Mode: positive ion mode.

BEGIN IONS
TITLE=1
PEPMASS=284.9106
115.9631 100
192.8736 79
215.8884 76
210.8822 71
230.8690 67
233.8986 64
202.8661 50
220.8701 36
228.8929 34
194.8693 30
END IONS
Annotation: Likely inorganic or metal-containing ion. Estimated probability 0.80. RT 677 s.

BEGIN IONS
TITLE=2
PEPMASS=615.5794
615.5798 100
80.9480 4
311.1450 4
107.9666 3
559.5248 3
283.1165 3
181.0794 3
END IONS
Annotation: Composition C38H76N2NaO2+; not identified further. This ion alone may not settle the call. RT 702 s.

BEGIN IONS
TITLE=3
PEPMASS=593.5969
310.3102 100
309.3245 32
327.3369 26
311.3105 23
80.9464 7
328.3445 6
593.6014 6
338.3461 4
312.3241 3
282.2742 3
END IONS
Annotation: Likely CCCCCCCCCCCCCCCCCC(=O)NCCNC(=O)CCCCCCCCCCCCCCCCC or a close isomer (C38H76N2O2, [M+H]+). Likely class: Fatty Acyls. Estimated probability 0.74. RT 704 s.
Structure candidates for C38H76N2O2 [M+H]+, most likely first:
  CCCCCCCCCCCCCCCCCC(=O)NCCNC(=O)CCCCCCCCCCCCCCCCC (74%)
  none of these (26%)
Annotated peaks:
  327.3369 C20H43N2O+
  310.3102 C20H40NO+
  309.3245 C20H41N2+

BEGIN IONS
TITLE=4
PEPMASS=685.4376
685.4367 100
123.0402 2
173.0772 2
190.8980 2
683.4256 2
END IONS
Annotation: Composition C42H63NaO4P+; not identified further. This ion alone may not settle the call. RT 711 s.

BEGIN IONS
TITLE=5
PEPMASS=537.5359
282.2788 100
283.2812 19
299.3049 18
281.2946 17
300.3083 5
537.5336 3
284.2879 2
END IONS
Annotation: [M+H]+ of C34H68N2O2; a weak lead is N-[2-(hexadecanoylamino)ethyl]hexadecanamide, CCCCCCCCCCCCCCCC(=O)NCCNC(=O)CCCCCCCCCCCCCCC or something close to it. Likely class: Fatty Acyls. Estimated probability 0.68. RT 718 s.
Structure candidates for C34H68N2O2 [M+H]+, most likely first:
  N-[2-(hexadecanoylamino)ethyl]hexadecanamide, CCCCCCCCCCCCCCCC(=O)NCCNC(=O)CCCCCCCCCCCCCCC (68%)
  none of these (32%)
Annotated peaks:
  537.5336 C34H69N2O2+ precursor
  299.3049 C18H39N2O+
  282.2788 C18H36NO+
  281.2946 C18H37N2+

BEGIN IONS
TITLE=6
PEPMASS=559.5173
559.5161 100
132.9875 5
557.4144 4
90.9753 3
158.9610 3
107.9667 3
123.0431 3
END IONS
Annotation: Likely inorganic or metal-containing ion. This scan alone may not settle the call. Estimated probability 0.77. RT 746 s.

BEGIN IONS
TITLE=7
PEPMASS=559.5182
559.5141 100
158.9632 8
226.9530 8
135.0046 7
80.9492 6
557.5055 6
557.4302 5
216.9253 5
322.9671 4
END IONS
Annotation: Likely inorganic or metal-containing ion. This scan alone may not settle the call. Estimated probability 0.73. RT 775 s.

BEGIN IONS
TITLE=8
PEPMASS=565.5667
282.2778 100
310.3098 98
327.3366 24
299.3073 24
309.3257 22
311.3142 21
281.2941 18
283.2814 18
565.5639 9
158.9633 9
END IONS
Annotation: Likely N-[2-(hexadecanoylamino)ethyl]octadecanamide, CCCCCCCCCCCCCCCCCC(=O)NCCNC(=O)CCCCCCCCCCCCCCC or a close isomer (C36H72N2O2, [M+H]+). Likely class: Fatty Acyls. Estimated probability 0.73. RT 779 s.
Structure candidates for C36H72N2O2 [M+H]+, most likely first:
  N-[2-(hexadecanoylamino)ethyl]octadecanamide, CCCCCCCCCCCCCCCCCC(=O)NCCNC(=O)CCCCCCCCCCCCCCC (73%)
  none of these (27%)
Annotated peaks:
  565.5639 C36H73N2O2+ precursor
  327.3366 C20H43N2O+
  310.3098 C20H40NO+
  309.3257 C20H41N2+
  282.2778 C18H36NO+
  281.2941 C18H37N2+

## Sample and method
Organism: Homo sapiens
Instrument: maXis
Preparation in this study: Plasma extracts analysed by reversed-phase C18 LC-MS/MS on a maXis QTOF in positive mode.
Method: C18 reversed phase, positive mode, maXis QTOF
Material: blood plasma
Data set: ONR - Human-Plasma - QTOF
